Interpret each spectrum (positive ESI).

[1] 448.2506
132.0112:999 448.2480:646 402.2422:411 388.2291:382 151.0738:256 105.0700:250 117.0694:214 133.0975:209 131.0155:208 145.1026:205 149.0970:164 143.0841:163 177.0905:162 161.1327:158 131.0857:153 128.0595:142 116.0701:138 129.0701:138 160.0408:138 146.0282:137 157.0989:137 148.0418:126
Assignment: Tentative composition C25H38NO4S+. This scan alone may not settle the call. (p = 0.79). Observed at 8.1 min.
Assigned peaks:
- 105.0700 = C8H9+
- 116.0701 = C5H10NO2+
- 117.0694 = C9H9+
- 129.0701 = C10H9+
- 131.0155 = C5H7O2S+
- 131.0857 = C10H11+
- 132.0112 = C4H6NO2S+
- 146.0282 = C5H8NO2S+
- 148.0418 = C5H10NO2S+
- 149.0970 = C10H13O+
- 161.1327 = C12H17+
- 177.0905 = C11H13O2+
- 388.2291 = C23H34NO2S+
- 448.2480 = precursor

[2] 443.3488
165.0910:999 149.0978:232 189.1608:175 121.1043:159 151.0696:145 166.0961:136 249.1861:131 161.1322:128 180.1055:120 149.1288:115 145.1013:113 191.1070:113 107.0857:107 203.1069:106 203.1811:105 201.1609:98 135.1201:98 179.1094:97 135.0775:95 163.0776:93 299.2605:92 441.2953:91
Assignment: Tentative composition C29H47O3+. (p = 0.66). Observed at 8.3 min.
Assigned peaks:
- 107.0857 = C8H11+
- 145.1013 = C11H13+
- 161.1322 = C12H17+
- 165.0910 = C10H13O2+
- 191.1070 = C12H15O2+
- 203.1069 = C13H15O2+
- 203.1811 = C15H23+
- 249.1861 = C16H25O2+
- 299.2605 = C18H35O3+

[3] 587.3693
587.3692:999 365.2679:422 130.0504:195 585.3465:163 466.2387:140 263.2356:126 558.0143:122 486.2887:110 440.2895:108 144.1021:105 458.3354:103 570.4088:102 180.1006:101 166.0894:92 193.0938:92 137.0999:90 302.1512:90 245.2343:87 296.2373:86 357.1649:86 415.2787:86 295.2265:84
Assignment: Small ions: 130.0504 C5H8NO3+. Formula: undetermined. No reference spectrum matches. Observed at 8.3 min.

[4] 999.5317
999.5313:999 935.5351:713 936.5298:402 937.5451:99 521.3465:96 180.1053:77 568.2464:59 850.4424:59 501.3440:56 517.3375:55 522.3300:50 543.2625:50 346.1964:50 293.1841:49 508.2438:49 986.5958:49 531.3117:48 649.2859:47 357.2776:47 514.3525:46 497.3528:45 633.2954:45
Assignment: Ion C51H76N8NaO9S+, likely [M+Na]+ of C51H76N8O9S; structure open. (p = 0.75). Observed at 8.5 min.
Assigned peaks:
- 180.1053 = C7H18NO2S+
- 937.5451 = C51H74N6NaO9+
- 999.5313 = precursor
Structure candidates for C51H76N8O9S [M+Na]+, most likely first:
- CCC(C)C1N=C(O)C(Cc2ccccc2)N=C(O)C(CC(C)C)N=C(O)C2CCCN2C(=O)C(Cc2ccccc2)N=C(O)C(C(C)C)N=C(O)C(CC(C)C)N=C(O)C(CC[S+](C)[O-])N=C1O, p=21%
- something else, p=79%

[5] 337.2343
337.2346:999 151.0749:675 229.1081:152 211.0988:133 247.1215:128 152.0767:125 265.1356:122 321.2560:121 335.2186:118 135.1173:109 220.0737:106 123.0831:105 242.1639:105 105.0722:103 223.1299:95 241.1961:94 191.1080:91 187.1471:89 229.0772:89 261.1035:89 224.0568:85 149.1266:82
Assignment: Small ions: 135.1173 C10H15+. Formula: undetermined. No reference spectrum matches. Observed at 8.2 min.

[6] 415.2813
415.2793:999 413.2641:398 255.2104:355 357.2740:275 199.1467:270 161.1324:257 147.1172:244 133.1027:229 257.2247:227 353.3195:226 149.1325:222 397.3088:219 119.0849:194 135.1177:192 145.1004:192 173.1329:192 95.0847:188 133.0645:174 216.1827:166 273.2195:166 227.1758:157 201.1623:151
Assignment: Ion C24H40NaO4+, likely [M+Na]+ of C24H40O4; structure open. Class: Steroids and steroid derivatives. (p = 0.98). Observed at 8.2 min.
Assigned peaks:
- 95.0847 = C7H11+
- 119.0849 = C9H11+
- 133.0645 = C9H9O+
- 135.1177 = C10H15+
- 145.1004 = C11H13+
- 147.1172 = C11H15+
- 149.1325 = C11H17+
- 161.1324 = C12H17+
- 173.1329 = C13H17+
- 357.2740 = C22H38NaO2+
- 415.2793 = precursor
Structure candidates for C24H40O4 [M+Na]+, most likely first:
- CC(CCC(=O)O)C1CCC2C3CCC4CC(O)CCC4(C)C3C(O)CC12C, p=7%
- Avideoxycholic acid, CC(CCC(=O)O)C1C(O)CC2C3CCC4CC(O)CCC4(C)C3CCC21C, p=6%
- CC(O)(CCC(=O)O)C1CCC2C3CCC4CC(O)CCC4(C)C3CCC21C, p=6%
- CCCC(C(=O)O)C1CCC2C3C(O)CC4CC(O)CCC4(C)C3CCC12C, p=4%
- CC(CC(O)C(=O)O)C1CCC2C3CCC4CC(O)CCC4(C)C3CCC12C, p=4%
- something else, p=73%

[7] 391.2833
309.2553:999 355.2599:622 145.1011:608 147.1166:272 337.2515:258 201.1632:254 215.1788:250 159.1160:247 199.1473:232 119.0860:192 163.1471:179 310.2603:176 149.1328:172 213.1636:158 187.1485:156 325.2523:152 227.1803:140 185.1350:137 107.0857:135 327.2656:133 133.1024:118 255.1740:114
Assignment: [M+H]+ of C24H38O4; best candidate, uncertain: 12-Ketolithocholic acid, CC(CCC(=O)O)C1CCC2C3CCC4CC(O)CCC4(C)C3CC(=O)C12C. Class: Steroids and steroid derivatives. (p = 0.54). Observed at 8.0 min.
Assigned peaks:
- 107.0857 = C8H11+
- 119.0860 = C9H11+
- 133.1024 = C10H13+
- 145.1011 = C11H13+
- 147.1166 = C11H15+
- 149.1328 = C11H17+
- 159.1160 = C12H15+
- 163.1471 = C12H19+
- 187.1485 = C14H19+
- 199.1473 = C15H19+
- 201.1632 = C15H21+
- 213.1636 = C16H21+
- 215.1788 = C16H23+
- 227.1803 = C17H23+
- 325.2523 = C23H33O+
- 337.2515 = C24H33O+
Structure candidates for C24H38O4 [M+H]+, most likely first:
- 12-Ketolithocholic acid, CC(CCC(=O)O)C1CCC2C3CCC4CC(O)CCC4(C)C3CC(=O)C12C, p=54%
- CC(CC(O)C(=O)O)C1CCC2C3CCC4CCCCC4(C)C3CC(=O)C12C, p=5%
- 7beta-Hydroxy-12-oxo-5beta-cholan-24-oic Acid, CC(CCC(=O)O)C1CCC2C3C(O)CC4CCCCC4(C)C3CC(=O)C12C, p=4%
- something else, p=37%

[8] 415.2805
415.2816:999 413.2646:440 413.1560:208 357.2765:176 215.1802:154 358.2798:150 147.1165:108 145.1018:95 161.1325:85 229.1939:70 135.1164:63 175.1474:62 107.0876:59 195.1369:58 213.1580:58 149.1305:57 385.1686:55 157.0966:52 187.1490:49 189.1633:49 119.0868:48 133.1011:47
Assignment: Composition C24H40NaO4+; not identified further. Class: Steroids and steroid derivatives. (p = 0.99). Observed at 7.9 min.
Assigned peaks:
- 119.0868 = C9H11+
- 133.1011 = C10H13+
- 135.1164 = C10H15+
- 145.1018 = C11H13+
- 147.1165 = C11H15+
- 161.1325 = C12H17+
- 175.1474 = C13H19+
- 187.1490 = C14H19+
- 189.1633 = C14H21+
- 215.1802 = C16H23+
- 415.2816 = precursor

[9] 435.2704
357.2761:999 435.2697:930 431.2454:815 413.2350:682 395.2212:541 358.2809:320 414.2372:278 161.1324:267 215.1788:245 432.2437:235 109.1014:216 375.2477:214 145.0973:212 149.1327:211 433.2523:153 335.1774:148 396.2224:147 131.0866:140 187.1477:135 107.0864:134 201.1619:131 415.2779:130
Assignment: Tentative composition C23H40NaO6+. This scan alone may not settle the call. Observed at 8.0 min.

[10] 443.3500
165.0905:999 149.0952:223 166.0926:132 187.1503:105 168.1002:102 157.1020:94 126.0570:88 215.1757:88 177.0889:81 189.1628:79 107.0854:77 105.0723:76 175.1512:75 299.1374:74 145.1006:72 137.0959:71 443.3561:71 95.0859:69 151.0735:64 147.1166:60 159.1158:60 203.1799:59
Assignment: Tentative composition C29H47O3+. (p = 0.90). Observed at 8.5 min.
Assigned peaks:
- 95.0859 = C7H11+
- 107.0854 = C8H11+
- 137.0959 = C9H13O+
- 145.1006 = C11H13+
- 147.1166 = C11H15+
- 149.0952 = C10H13O+
- 157.1020 = C12H13+
- 159.1158 = C12H15+
- 165.0905 = C10H13O2+
- 189.1628 = C14H21+
- 203.1799 = C15H23+
- 443.3561 = precursor

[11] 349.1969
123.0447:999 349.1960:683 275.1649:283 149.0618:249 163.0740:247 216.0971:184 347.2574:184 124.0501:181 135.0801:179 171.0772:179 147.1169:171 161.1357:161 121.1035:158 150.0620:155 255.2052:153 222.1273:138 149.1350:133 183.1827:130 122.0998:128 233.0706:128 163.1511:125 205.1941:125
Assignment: Small ions: 147.1169 C11H15+. Formula: undetermined. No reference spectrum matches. Observed at 8.1 min.

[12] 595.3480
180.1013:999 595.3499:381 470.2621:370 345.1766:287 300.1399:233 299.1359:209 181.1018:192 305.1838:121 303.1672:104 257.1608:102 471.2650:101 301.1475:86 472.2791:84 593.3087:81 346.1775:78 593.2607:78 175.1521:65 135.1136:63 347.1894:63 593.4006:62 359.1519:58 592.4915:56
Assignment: Ion C33H47N4O6+, likely [M+H]+ of C33H46N4O6; structure open. Class: Tetrapyrroles and derivatives. (p = 0.76). Observed at 8.4 min.
Assigned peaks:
- 135.1136 = C5H15N2O2+
- 180.1013 = C10H14NO2+
- 257.1608 = C11H21N4O3+
- 299.1359 = C12H19N4O5+
- 300.1399 = C21H18NO+
- 303.1672 = C12H23N4O5+
- 345.1766 = C14H25N4O6+
- 347.1894 = C21H23N4O+
- 470.2621 = C26H36N3O5+
- 472.2791 = C26H38N3O5+
- 595.3499 = precursor

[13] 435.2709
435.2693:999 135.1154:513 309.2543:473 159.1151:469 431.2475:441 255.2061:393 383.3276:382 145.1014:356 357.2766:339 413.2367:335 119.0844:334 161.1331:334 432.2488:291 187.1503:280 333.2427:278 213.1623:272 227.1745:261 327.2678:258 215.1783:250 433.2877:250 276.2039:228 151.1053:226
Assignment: Tentatively CC(=CC(C)CC(CO)CC(C)CC(C)C(C)O)C=C(CC(C)C(=O)O)C(=O)O or a related isomer (C23H40O6, [M+Na]+). This scan alone may not settle the call. (p = 0.64). Observed at 8.2 min.
Assigned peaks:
- 145.1014 = C11H13+
- 161.1331 = C12H17+
- 327.2678 = C21H36NaO+
- 357.2766 = C22H38NaO2+
- 435.2693 = precursor
Structure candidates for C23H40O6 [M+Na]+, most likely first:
- CC(=CC(C)CC(CO)CC(C)CC(C)C(C)O)C=C(CC(C)C(=O)O)C(=O)O, p=27%
- something else, p=73%

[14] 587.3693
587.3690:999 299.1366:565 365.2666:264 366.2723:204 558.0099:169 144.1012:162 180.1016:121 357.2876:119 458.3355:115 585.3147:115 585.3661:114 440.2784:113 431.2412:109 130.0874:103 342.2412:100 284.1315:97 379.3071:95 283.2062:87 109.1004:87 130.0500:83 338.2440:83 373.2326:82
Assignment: Small ions: 130.0874 C6H12NO2+, 130.0500 C5H8NO3+. Formula: undetermined. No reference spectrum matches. Observed at 8.4 min.

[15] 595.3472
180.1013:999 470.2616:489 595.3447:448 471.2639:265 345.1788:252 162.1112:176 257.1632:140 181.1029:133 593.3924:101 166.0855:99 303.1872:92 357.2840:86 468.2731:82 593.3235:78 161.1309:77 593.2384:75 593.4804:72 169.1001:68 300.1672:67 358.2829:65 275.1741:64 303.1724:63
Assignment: Ion C33H47N4O6+, likely [M+H]+ of C33H46N4O6; structure open. This scan alone may not settle the call. (p = 0.71). Observed at 8.3 min.
Assigned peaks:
- 166.0855 = C9H12NO2+
- 169.1001 = C13H13+
- 180.1013 = C10H14NO2+
- 257.1632 = C16H21N2O+
- 275.1741 = C16H23N2O2+
- 303.1872 = C21H23N2+
- 357.2840 = C18H37N4O3+
- 468.2731 = C28H38NO5+
- 470.2616 = C26H36N3O5+
- 595.3447 = precursor

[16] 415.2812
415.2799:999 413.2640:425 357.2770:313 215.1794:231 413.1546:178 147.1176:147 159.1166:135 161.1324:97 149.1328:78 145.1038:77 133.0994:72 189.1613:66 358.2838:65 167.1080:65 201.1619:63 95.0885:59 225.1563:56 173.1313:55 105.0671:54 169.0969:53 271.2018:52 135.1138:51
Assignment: Composition C24H40NaO4+; not identified further. Class: Steroids and steroid derivatives. (p = 0.96). Observed at 8.0 min.
Assigned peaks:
- 147.1176 = C11H15+
- 149.1328 = C11H17+
- 159.1166 = C12H15+
- 161.1324 = C12H17+
- 167.1080 = C10H15O2+
- 215.1794 = C16H23+
- 271.2018 = C17H28NaO+
- 415.2799 = precursor

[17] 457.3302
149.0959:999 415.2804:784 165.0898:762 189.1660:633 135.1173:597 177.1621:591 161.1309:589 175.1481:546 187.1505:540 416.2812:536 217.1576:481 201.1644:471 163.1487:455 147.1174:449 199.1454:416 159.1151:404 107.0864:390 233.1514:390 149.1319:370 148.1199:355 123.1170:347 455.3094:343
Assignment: Ion C29H45O4+, likely [M+H]+ of C29H44O4; structure open. Observed at 8.3 min.

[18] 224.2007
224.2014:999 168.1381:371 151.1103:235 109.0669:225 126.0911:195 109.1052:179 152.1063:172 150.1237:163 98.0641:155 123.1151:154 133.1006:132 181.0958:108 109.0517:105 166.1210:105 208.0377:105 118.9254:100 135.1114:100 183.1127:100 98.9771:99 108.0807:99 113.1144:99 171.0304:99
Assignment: Composition C14H26NO+; not identified further. Observed at 8.4 min.

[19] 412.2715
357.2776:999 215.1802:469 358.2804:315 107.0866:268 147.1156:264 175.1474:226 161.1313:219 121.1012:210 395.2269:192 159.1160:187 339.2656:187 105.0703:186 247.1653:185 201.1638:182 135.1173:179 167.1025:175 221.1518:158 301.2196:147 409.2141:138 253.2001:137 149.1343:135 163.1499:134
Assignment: Small ions: 135.1173 C10H15+, 121.1012 C9H13+, 107.0866 C8H11+, 105.0703 C8H9+. Formula: undetermined. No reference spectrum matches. Observed at 7.9 min.

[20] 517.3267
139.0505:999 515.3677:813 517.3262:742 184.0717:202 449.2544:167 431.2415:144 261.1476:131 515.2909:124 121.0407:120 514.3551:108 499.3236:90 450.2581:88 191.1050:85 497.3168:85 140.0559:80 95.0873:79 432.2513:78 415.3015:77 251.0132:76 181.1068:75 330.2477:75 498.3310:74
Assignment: Tentative composition C29H45N2O6+. (p = 0.57). Observed at 8.4 min.
Assigned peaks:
- 121.0407 = C6H5N2O+
- 139.0505 = C6H7N2O2+
- 181.1068 = C7H17O5+
- 184.0717 = C9H12O4+•
- 261.1476 = C16H21O3+
- 431.2415 = C25H35O6+
- 449.2544 = C28H35NO4+•
- 517.3262 = precursor

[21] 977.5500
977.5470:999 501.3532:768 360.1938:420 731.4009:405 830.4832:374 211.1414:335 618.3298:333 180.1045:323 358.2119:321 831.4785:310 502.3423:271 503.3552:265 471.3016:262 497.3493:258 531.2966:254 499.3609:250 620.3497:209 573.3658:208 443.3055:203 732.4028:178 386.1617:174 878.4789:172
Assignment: Tentative composition C51H77N8O9S+. (p = 0.58). Observed at 8.5 min.
Assigned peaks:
- 180.1045 = C7H18NO2S+
- 977.5470 = precursor
Structure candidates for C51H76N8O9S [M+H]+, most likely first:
- CCC(C)C1N=C(O)C(Cc2ccccc2)N=C(O)C(CC(C)C)N=C(O)C2CCCN2C(=O)C(Cc2ccccc2)N=C(O)C(C(C)C)N=C(O)C(CC(C)C)N=C(O)C(CC[S+](C)[O-])N=C1O, p=31%
- Cyclolinopeptide E, CCC(C)C1NC(=O)C(Cc2ccccc2)NC(=O)C(C(C)CC)NC(=O)C2CCCN2C(=O)C(Cc2ccccc2)NC(=O)C(C(C)C)NC(=O)C(C(C)CC)NC(=O)C(CC[S+](C)[O-])NC1=O, p=8%
- something else, p=61%

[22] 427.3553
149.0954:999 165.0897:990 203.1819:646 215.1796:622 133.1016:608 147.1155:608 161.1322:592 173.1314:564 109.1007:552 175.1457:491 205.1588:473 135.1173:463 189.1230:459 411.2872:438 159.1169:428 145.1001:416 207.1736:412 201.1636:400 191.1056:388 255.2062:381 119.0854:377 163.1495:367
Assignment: Tentative composition C29H47O2+. (p = 0.87). Observed at 8.5 min.
Assigned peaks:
- 109.1007 = C8H13+
- 119.0854 = C9H11+
- 133.1016 = C10H13+
- 135.1173 = C10H15+
- 145.1001 = C11H13+
- 149.0954 = C10H13O+
- 159.1169 = C12H15+
- 161.1322 = C12H17+
- 173.1314 = C13H17+
- 191.1056 = C12H15O2+
- 201.1636 = C15H21+
- 205.1588 = C14H21O+
- 207.1736 = C14H23O+
- 215.1796 = C16H23+

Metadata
Source: Homo sapiens
Mass spectrometer: maXis
This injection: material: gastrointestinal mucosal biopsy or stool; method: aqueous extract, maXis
Data set: Human dataset
